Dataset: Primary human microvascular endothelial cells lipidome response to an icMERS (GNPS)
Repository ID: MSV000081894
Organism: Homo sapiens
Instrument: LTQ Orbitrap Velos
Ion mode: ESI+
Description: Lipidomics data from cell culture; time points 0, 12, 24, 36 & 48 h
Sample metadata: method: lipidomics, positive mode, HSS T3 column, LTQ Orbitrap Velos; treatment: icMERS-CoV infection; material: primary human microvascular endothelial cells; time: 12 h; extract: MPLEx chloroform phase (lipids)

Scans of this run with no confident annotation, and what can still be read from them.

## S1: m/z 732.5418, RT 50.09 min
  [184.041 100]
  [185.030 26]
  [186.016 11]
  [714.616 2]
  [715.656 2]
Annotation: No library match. Tentative formulas, best first: C40H80NO6P2+ (score 0.15, explains 87%).

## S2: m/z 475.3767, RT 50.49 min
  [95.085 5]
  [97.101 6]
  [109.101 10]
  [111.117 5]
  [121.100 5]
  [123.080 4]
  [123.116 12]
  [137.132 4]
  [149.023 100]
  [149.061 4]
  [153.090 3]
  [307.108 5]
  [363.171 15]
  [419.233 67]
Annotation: Ion C30H51O4+, likely [M+H]+ of C30H50O4; structure open. Likely class: Benzene and substituted derivatives. A better scan would help confirm this. Confidence 0.82.
Chance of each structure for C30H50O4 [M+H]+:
Diundecyl phthalate, CCCCCCCCCCCOC(=O)c1ccccc1C(=O)OCCCCCCCCCCC 6%
2-docosoxycarbonylbenzoic acid, CCCCCCCCCCCCCCCCCCCCCCOC(=O)c1ccccc1C(=O)O 5%
other 89%

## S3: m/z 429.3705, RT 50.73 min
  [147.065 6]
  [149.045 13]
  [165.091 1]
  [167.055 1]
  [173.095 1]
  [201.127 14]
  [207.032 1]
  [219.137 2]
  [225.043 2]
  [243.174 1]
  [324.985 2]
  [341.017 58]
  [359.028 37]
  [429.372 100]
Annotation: Reads as siloxane background ion. Confidence 0.95.

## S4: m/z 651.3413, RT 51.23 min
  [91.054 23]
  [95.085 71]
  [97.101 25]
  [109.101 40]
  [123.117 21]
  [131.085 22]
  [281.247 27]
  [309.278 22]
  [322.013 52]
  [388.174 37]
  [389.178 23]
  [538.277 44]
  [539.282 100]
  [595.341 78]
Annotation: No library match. No confident formula. Small ions: 109.101 C8H13+, 97.101 C7H13+, 95.085 C7H11+.

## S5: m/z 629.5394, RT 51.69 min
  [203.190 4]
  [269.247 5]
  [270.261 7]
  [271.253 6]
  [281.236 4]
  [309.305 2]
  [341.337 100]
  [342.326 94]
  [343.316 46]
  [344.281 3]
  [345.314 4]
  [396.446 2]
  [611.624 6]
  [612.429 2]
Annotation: Tentative composition C41H71O4+. What was isolated is the M+2 isotope of that ion.

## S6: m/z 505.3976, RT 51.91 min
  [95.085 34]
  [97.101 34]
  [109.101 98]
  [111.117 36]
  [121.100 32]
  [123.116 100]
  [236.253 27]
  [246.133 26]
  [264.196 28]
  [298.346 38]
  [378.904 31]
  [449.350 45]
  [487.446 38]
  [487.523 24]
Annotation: Main product ions: 298.346 C20H44N+, 123.116 C9H15+, 111.117 C8H15+, 109.101 C8H13+, 97.101 C7H13+, 95.085 C7H11+. Tentative composition C30H53N2O4+. Confidence 0.75.
Chance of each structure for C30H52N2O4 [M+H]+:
bis(3-cyclohexyl-3-pentylazetidin-1-yl), CCCCCC1(C2CCCCC2)CN(OC(=O)C(=O)ON2CC(CCCCC)(C3CCCCC3)C2)C1 34%
other 66%

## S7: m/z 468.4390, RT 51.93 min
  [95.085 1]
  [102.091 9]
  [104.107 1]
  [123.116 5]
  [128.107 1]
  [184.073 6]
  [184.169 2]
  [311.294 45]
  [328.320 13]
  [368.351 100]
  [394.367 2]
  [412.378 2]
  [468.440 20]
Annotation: Peaks explained: 368.351 C23H46NO2+, 328.320 C20H42NO2+, 311.294 C20H39O2+, 102.091 C5H12NO+. Likely CCCCCCCCCCCCCCCCCC(=O)OCCN1C(C)(C)CC(O)CC1(C)C or a close isomer (C29H57NO3, [M+H]+). Likely class: Fatty Acyls. Confidence 0.74.
Chance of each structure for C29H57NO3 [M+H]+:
CCCCCCCCCCCCCCCCCC(=O)OCCN1C(C)(C)CC(O)CC1(C)C 74%
other 26%

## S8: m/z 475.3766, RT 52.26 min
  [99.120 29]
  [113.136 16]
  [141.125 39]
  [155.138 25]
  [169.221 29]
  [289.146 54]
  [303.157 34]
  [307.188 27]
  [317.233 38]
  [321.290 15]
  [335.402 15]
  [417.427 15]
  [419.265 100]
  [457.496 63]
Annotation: Tentative composition C30H51O4+. A better scan would help confirm this. Some main peaks are unassigned, so the spectrum may be mixed.

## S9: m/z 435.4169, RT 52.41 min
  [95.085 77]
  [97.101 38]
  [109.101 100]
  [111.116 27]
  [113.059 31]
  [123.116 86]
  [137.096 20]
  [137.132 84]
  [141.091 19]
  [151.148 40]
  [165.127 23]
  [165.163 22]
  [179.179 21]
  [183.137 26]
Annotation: Peaks explained: 137.132 C10H17+, 123.116 C9H15+, 109.101 C8H13+, 95.085 C7H11+. Ion C29H55O2+, likely [M+H]+ of C29H54O2; structure open. Confidence 0.80.

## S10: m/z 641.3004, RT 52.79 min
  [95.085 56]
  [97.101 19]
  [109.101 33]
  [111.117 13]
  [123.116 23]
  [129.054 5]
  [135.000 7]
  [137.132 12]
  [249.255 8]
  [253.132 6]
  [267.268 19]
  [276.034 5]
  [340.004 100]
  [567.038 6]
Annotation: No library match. No confident formula. Small ions: 123.116 C9H15+, 109.101 C8H13+, 95.085 C7H11+.

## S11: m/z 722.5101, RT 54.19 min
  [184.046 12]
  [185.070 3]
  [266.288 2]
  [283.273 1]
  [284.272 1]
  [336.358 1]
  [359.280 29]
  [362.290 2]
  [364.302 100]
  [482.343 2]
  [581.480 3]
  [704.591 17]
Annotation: The ion is C41H73NO7P+. A better scan would help confirm this.

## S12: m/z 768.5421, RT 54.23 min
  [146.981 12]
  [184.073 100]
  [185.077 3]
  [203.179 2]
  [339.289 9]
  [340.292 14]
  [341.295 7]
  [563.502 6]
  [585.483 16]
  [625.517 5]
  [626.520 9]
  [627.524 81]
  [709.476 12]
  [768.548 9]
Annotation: Tentative composition C43H77NO8P+. What was isolated is the M+2 isotope of that ion. Confidence 0.79.

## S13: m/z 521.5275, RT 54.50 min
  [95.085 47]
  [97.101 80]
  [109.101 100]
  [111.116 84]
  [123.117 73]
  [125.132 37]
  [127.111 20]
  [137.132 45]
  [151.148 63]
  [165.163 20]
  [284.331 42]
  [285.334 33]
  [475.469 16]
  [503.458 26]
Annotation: Tentative composition C35H69O2+. A better scan would help confirm this. Confidence 0.73.

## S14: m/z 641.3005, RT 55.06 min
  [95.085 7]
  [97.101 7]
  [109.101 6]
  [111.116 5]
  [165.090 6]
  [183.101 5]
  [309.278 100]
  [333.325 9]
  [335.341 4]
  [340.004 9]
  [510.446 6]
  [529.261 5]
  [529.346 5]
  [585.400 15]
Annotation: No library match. No confident formula. Small ions: 109.101 C8H13+, 97.101 C7H13+, 95.085 C7H11+.

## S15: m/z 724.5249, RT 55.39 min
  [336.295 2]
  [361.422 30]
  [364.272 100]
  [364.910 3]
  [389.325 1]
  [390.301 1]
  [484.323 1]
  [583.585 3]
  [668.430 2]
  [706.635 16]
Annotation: Tentative composition C41H75NO7P+. Likely class: Glycerophospholipids. A better scan would help confirm this. Confidence 0.81.

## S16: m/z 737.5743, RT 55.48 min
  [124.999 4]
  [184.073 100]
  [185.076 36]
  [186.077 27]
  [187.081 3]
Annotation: Tentative composition C39H82N2O8P+. A better scan would help confirm this. Confidence 0.57.

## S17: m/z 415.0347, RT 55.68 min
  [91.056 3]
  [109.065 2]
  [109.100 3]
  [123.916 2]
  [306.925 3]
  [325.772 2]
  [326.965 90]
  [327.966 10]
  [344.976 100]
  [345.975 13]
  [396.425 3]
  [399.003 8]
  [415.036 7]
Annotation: Reads as inorganic or metal-containing ion. Confidence 0.80.

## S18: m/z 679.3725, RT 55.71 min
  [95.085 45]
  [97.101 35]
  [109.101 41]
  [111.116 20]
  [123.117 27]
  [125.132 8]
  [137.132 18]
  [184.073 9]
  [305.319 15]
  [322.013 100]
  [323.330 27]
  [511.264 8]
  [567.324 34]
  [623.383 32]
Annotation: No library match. No confident formula. Small ions: 109.101 C8H13+, 97.101 C7H13+, 95.085 C7H11+.

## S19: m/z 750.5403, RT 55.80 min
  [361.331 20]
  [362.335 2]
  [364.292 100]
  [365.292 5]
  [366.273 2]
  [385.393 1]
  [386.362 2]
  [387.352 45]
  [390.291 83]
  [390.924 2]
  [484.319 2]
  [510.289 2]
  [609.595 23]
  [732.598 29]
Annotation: Tentative composition C43H77NO7P+. A better scan would help confirm this.

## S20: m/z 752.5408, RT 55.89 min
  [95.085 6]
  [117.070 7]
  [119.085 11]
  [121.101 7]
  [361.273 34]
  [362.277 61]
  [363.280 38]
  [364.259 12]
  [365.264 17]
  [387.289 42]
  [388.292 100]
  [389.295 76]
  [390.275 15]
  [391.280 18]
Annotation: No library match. No confident formula. Small ions: 121.101 C9H13+, 119.085 C9H11+, 117.070 C9H9+.

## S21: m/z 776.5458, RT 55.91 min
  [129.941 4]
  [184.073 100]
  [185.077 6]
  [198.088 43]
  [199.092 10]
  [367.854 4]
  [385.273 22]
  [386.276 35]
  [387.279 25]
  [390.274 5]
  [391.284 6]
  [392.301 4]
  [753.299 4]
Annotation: Tentative composition C45H77NO7P+. Likely class: Glycerophospholipids. What was isolated is the M+2 isotope of that ion. Confidence 0.87.

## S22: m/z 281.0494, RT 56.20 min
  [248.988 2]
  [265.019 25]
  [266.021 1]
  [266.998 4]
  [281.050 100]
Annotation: Tentative composition C13H14ClN2OS+. Confidence 0.58.

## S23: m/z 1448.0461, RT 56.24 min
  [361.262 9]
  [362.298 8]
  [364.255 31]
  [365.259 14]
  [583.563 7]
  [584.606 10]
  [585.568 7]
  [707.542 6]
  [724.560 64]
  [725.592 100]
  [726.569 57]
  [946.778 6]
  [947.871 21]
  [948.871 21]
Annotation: The ion is C82H149N2O14P2+. Another ion of the same compound would help confirm this. Some main peaks are unassigned, so the spectrum may be mixed.

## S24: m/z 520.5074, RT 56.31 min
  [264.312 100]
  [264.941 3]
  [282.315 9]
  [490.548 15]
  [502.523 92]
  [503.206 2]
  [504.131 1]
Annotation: The ion is C34H66NO2+. A better scan would help confirm this. Some main peaks are unassigned, so the spectrum may be mixed.

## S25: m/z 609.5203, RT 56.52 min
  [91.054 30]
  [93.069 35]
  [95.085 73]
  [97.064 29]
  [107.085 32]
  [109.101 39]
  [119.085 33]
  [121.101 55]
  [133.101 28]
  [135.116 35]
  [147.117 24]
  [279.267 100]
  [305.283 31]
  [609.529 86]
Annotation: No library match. Tentative formulas, best first: C41H69O3+ (score 0.60, explains 93%). Top candidate: [M+H]+ of C41H68O3. Small ions: 121.101 C9H13+, 109.101 C8H13+, 95.085 C7H11+.

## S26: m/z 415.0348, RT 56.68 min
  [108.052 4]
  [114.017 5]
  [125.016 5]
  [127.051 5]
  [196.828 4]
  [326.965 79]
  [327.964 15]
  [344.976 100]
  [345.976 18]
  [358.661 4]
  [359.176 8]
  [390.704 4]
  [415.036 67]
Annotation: Reads as inorganic or metal-containing ion. Confidence 0.80.

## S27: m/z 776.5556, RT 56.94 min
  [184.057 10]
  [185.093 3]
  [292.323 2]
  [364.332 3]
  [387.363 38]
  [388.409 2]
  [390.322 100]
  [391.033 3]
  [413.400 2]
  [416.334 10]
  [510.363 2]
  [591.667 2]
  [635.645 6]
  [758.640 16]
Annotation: Tentative composition C45H79NO7P+.

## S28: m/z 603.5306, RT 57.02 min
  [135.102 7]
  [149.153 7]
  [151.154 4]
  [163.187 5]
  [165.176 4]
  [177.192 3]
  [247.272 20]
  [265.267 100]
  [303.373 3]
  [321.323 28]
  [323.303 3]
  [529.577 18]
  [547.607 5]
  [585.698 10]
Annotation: The ion is C39H71O4+. A better scan would help confirm this.

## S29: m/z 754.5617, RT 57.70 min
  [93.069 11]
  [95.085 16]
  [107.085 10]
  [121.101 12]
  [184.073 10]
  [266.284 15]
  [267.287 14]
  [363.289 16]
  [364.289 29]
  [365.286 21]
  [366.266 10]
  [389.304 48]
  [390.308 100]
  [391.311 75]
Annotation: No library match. No confident formula. Small ions: 121.101 C9H13+, 95.085 C7H11+, 93.069 C7H9+.
